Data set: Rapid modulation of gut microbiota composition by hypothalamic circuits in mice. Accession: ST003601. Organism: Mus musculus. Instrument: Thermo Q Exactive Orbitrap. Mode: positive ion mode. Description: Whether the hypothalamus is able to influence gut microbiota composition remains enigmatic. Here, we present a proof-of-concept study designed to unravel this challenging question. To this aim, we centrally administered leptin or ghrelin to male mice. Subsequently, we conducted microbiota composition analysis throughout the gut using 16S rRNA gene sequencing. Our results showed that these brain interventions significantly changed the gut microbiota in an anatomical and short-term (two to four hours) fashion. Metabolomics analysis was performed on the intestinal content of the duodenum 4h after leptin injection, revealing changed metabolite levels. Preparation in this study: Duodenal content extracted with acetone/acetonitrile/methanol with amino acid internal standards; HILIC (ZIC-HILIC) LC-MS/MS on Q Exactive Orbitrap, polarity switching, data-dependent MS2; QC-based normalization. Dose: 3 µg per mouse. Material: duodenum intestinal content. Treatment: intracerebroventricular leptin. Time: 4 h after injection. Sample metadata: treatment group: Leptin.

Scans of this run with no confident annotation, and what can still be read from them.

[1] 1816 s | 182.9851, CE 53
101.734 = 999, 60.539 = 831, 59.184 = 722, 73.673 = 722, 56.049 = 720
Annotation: Likely inorganic or metal-containing ion. This scan alone may not settle the call.

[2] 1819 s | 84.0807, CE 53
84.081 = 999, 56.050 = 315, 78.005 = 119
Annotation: Losses from the precursor: C2H4 to 56.050. The ion is C5H10N+. This scan alone may not settle the call. The spectrum may be mixed.
Structure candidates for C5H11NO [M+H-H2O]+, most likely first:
  N-Butylformamide, CCCCNC=O: 0.25
  Isovaleramide, CC(C)CC(N)=O: 0.09
  N-Isobutylformamide, CC(C)CNC=O: 0.06
  N-propylacetamide, CCCNC(C)=O: 0.04
  Pentanamide, CCCCC(N)=O: 0.04
  not listed: 0.52

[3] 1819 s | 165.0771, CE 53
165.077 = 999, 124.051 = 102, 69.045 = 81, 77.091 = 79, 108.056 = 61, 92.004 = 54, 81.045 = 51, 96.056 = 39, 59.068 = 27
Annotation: Ion formula probably C7H9N4O+.

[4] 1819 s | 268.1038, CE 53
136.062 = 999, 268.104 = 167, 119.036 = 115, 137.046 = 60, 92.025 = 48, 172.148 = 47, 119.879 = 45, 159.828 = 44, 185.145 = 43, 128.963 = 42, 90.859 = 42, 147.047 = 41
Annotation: Losses from the precursor: C5H8O4 to 136.062. Likely Adenosine, Nc1ncnc2c1ncn2C1OC(CO)C(O)C1O (C10H13N5O4, [M+H]+).
Structure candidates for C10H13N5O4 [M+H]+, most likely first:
  Adenosine, Nc1ncnc2c1ncn2C1OC(CO)C(O)C1O: 0.82
  not listed: 0.18

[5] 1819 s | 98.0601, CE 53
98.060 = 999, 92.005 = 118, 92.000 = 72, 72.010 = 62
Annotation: Ion formula probably C5H8NO+. This scan alone may not settle the call.

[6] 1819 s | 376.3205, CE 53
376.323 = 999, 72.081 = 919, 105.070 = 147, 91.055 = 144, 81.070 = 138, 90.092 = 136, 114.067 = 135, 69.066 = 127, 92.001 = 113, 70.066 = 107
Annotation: Tentatively CCCCCC=CCC=CCC=CCC=CCCCC(=O)OCCN(C)C or a related isomer (C24H41NO2, [M+H]+).
Structure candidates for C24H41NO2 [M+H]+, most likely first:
  CCCCCC=CCC=CCC=CCC=CCCCC(=O)OCCN(C)C: 0.30
  CCCCCCC#CC1CCCC1CC=CCCCC(=O)OCCN(C)C: 0.07
  N-(4-hydroxybutyl)icosa-5,8,11,14-tetraenamide, CCCCCC=CCC=CCC=CCC=CCCCC(=O)NCCCCO: 0.05
  not listed: 0.58

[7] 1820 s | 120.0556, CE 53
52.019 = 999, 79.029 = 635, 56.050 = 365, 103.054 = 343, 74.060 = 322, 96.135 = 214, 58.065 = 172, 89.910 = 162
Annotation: The ion is C6H6N3+. This scan alone may not settle the call. The spectrum may be mixed.

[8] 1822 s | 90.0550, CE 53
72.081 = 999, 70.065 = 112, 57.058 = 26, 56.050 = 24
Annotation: The ion is C3H8NO2+. Some main peaks are unassigned, so the spectrum may be mixed. The spectrum may be mixed.

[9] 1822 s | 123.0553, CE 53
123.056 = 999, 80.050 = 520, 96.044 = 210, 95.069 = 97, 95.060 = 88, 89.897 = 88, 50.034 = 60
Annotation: Losses from the precursor: HCN to 96.044, CO to 95.060, HNCO to 80.050. Tentatively Nicotinamide, NC(=O)c1cccnc1 (C6H6N2O, [M+H]+).
Structure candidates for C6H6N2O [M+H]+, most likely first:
  Nicotinamide, NC(=O)c1cccnc1: 0.69
  Isonicotinamide, NC(=O)c1ccncc1: 0.04
  not listed: 0.27

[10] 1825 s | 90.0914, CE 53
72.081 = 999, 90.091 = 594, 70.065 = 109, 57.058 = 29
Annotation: Losses from the precursor: H2O to 72.081. Likely Dimethylethanolamine, CN(C)CCO (C4H11NO, [M+H]+). Likely class: Organonitrogen compounds.
Structure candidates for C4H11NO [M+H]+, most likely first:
  Dimethylethanolamine, CN(C)CCO: 0.77
  not listed: 0.23

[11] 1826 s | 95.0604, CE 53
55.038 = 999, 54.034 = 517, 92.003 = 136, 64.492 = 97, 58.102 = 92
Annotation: The ion is C5H7N2+. Some main peaks are unassigned, so the spectrum may be mixed.

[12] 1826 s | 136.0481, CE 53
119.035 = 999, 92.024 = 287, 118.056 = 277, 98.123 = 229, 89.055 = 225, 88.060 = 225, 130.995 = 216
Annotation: The ion is C4H7N3NaO+. This ion alone may not settle the call. The spectrum may be mixed.

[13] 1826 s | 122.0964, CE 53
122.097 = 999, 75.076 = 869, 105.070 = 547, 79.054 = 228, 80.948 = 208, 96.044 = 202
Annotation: Losses from the precursor: NH3 to 105.070. The ion is C8H12N+. The spectrum may be mixed.

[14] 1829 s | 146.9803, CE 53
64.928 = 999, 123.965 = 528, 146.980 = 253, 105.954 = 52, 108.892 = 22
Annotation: Likely inorganic or metal-containing ion.

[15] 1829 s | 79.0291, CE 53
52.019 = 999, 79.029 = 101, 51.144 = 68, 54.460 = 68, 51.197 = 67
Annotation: Losses from the precursor: HCN to 52.019. Ion C4H3N2+, likely [M+H]+ of C4H2N2; structure open. This scan alone may not settle the call.
Structure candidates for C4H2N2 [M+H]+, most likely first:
  fumaronitrile, N#CC=CC#N: 0.30
  not listed: 0.70
